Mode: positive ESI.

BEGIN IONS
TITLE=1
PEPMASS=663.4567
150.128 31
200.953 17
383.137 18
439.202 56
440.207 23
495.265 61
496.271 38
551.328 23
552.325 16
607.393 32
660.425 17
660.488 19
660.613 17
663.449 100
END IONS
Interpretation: C42H64O4P+; most likely C42H63O4P as [M+H]+. No structure assigned. Retention 13.4 min.

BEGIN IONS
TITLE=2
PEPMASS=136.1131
91.052 2
93.072 2
94.065 2 C6H8N+
106.067 4 C7H8N+
108.082 2 C7H10N+
117.057 1
117.072 3
120.082 12 C8H10N+
120.947 2
121.089 35
122.092 9
124.079 2
134.098 11
136.112 100 precursor
END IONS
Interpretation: Composition C9H14N+; not identified further. A better scan would help confirm this. (p = 0.90). Retention 13.4 min.

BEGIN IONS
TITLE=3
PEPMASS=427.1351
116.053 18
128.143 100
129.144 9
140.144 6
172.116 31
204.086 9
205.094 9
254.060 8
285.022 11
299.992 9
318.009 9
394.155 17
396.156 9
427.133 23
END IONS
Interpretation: By mass alone: 140.144 C9H18N+, 128.143 C8H18N+. Retention 13.4 min.

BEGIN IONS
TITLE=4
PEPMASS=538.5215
116.051 3
200.950 3
254.249 4 C16H32NO+
282.278 100 C18H36NO+
283.281 26
284.287 3
299.214 3
300.289 36 C18H38NO2+
301.293 4
473.097 5
520.532 3
536.516 10
536.577 9
538.523 8 precursor
END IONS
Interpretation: C34H68NO3+; most likely C34H67NO3 as [M+H]+. No structure assigned. Class: Fatty Acyls. A better scan would help confirm this. (p = 0.90). Retention 13.4 min.
Ranked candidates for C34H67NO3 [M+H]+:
- 14% 2-(hexadecanoylamino)ethyl hexadecanoate, CCCCCCCCCCCCCCCC(=O)NCCOC(=O)CCCCCCCCCCCCCCC
- 86% none of these

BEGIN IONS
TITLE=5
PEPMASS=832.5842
146.982 22 C2H5NaO4P+
150.128 13 C10H16N+
171.156 13
173.078 100
174.090 11
184.074 44
649.526 18
652.599 21
749.538 12
811.701 11
828.459 11
829.699 13
830.522 16
832.580 39 precursor
END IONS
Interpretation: Probably PC 38:4, C46H84NO8P, as [M+Na]+. Another ion of the same compound would help confirm this. (p = 0.74). Retention 13.5 min.

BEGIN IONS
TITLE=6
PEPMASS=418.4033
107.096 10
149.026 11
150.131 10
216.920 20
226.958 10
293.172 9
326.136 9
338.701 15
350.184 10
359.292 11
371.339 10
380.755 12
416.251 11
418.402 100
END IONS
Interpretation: Best ion formula, uncertain: C26H53NNaO+. Another ion of the same compound would help confirm this. Retention 13.5 min.

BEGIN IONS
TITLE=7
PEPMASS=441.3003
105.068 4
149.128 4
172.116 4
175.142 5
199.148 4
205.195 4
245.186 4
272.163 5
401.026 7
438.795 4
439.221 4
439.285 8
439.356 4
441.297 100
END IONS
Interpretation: Best ion formula, uncertain: C26H42NaO4+. Another ion of the same compound would help confirm this. Retention 13.5 min.

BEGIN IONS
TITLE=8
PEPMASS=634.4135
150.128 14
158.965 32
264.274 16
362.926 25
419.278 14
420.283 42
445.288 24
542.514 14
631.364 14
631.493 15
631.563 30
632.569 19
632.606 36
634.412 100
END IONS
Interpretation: By mass alone: 150.128 C10H16N+. Retention 13.5 min.

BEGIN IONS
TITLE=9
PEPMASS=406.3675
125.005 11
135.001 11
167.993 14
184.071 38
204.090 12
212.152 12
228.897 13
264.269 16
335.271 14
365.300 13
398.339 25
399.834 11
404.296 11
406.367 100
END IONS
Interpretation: Unassigned. Retention 13.5 min.

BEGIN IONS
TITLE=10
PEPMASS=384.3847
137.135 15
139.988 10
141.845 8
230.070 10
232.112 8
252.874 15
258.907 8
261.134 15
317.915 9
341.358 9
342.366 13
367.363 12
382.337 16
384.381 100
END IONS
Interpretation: Best ion formula, uncertain: C24H50NO2+. A better scan would help confirm this. Retention 13.5 min.

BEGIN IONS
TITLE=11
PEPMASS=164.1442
98.960 3
120.083 9
121.088 5
132.079 3
134.096 25 C9H12N+
135.104 34
136.107 15
146.081 5
146.106 3
148.112 10 C10H14N+
149.119 15
150.121 4
162.115 3
164.143 100 precursor
END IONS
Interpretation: C11H18N+; most likely C11H17N as [M+H]+. No structure assigned. A better scan would help confirm this. (p = 0.91). Retention 13.6 min.

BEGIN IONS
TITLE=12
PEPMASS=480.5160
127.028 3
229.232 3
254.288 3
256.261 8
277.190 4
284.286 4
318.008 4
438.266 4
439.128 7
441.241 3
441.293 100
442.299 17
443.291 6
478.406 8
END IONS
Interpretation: Best ion formula, uncertain: C32H66NO+. A better scan would help confirm this. Some main peaks are unassigned, so the spectrum may be mixed. Retention 13.6 min.

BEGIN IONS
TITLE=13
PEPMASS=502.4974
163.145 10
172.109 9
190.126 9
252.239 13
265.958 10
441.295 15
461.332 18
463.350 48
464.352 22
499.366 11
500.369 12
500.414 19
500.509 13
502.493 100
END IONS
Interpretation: Best ion formula, uncertain: C32H65NNaO+. Another ion of the same compound would help confirm this. Some main peaks are unassigned, so the spectrum may be mixed. Retention 13.6 min.

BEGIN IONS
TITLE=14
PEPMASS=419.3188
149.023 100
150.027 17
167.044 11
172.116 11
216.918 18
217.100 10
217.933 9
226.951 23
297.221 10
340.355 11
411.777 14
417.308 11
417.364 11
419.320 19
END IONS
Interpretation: Best ion formula, uncertain: C26H43O4+. Some main peaks are unassigned, so the spectrum may be mixed. Retention 13.7 min.

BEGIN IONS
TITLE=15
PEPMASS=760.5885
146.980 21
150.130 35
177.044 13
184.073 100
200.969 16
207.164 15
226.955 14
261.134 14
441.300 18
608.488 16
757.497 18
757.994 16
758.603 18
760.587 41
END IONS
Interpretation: C42H83NO8P+; most likely C42H82NO8P as [M+H]+. No structure assigned. Retention 13.7 min.

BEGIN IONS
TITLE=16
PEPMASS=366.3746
98.107 4
149.133 4 C11H17+
172.180 4
199.963 4
200.200 4 C12H26NO+
228.229 3 C14H30NO+
264.268 5 C18H34N+
283.026 4
284.295 45 C18H38NO+
285.294 12
286.299 4
325.325 4
326.305 3
366.372 100 precursor
END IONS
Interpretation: Best ion formula, uncertain: C24H48NO+. (p = 0.87). Retention 13.7 min.

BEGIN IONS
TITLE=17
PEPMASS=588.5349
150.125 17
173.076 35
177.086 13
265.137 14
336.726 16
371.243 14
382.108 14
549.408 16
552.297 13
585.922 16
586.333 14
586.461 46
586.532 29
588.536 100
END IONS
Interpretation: Best ion formula, uncertain: C36H71NNaO3+. Another ion of the same compound would help confirm this. Some main peaks are unassigned, so the spectrum may be mixed. Retention 13.7 min.

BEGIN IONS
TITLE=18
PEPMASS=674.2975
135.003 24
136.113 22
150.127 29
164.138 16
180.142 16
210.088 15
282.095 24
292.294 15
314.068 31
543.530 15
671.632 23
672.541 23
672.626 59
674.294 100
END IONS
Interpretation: By mass alone: 164.138 C6H18N3O2+, 136.113 C9H14N+. Retention 13.8 min.

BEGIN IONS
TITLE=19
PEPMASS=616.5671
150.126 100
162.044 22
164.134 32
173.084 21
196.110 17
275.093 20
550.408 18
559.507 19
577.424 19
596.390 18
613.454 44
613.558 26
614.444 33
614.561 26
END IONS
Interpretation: Best ion formula, uncertain: C38H75NNaO3+. Another ion of the same compound would help confirm this. Retention 13.8 min.

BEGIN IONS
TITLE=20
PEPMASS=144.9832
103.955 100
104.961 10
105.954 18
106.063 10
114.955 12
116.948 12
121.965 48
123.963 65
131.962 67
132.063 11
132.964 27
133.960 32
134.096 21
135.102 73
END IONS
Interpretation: Reads as inorganic or metal-containing ion. (p = 0.80). Retention 13.8 min.

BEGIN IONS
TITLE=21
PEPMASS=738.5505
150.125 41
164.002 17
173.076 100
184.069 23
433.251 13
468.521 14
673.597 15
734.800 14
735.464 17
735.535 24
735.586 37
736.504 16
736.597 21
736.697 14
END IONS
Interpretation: Best ion formula, uncertain: C40H77NNaO9+. Another ion of the same compound would help confirm this. Retention 13.9 min.

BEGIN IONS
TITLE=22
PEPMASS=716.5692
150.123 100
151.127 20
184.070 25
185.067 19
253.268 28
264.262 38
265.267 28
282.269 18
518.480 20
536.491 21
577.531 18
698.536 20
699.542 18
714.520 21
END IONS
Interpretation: Composition C40H78NO9+; not identified further. A better scan would help confirm this. Some main peaks are unassigned, so the spectrum may be mixed. Retention 13.9 min.

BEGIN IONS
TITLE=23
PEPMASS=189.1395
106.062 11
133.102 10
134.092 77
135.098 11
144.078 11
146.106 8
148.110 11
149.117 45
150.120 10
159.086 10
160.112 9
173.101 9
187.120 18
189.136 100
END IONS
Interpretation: Composition C12H17N2+; not identified further. A better scan would help confirm this. Some main peaks are unassigned, so the spectrum may be mixed. Retention 13.9 min.

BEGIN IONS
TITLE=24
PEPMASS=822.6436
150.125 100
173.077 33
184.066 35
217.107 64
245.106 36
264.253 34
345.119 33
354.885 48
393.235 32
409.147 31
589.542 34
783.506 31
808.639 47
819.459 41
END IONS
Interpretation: Best ion formula, uncertain: C46H89NNaO9+. Another ion of the same compound would help confirm this. Retention 14.0 min.

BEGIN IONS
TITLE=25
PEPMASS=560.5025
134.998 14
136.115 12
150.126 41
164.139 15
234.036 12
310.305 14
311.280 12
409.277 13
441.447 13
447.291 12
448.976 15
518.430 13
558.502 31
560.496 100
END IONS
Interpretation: Best ion formula, uncertain: C34H67NNaO3+. Another ion of the same compound would help confirm this. Retention 14.0 min.

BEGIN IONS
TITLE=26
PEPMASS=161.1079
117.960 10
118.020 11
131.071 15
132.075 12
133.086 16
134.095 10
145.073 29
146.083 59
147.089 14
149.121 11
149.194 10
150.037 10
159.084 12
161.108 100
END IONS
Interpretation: Best ion formula, uncertain: C10H13N2+. A better scan would help confirm this. Retention 14.0 min.

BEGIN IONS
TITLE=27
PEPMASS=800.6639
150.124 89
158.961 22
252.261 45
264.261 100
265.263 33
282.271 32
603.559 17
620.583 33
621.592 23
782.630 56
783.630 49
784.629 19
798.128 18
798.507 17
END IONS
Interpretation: Best ion formula, uncertain: C46H90NO9+. A better scan would help confirm this. Some main peaks are unassigned, so the spectrum may be mixed. Retention 14.1 min.

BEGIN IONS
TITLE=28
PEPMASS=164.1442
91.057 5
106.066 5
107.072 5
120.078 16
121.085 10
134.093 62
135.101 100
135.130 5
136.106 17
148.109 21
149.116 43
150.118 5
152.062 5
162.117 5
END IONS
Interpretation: Unknown. Retention 14.1 min.

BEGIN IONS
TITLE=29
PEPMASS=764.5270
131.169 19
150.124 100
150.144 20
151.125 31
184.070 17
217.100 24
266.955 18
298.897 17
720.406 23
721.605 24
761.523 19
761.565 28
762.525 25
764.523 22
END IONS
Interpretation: Best ion formula, uncertain: C43H75NO8P+. Some main peaks are unassigned, so the spectrum may be mixed. Retention 14.1 min.

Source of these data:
Sample origin: Lactobacillus fermentum
MS platform: maXis
Preparation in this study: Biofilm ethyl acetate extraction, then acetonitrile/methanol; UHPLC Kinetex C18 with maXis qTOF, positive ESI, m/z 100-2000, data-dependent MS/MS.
Material: biofilm extract
Dataset: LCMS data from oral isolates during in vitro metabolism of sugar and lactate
Keywords: oral bacteria
MassIVE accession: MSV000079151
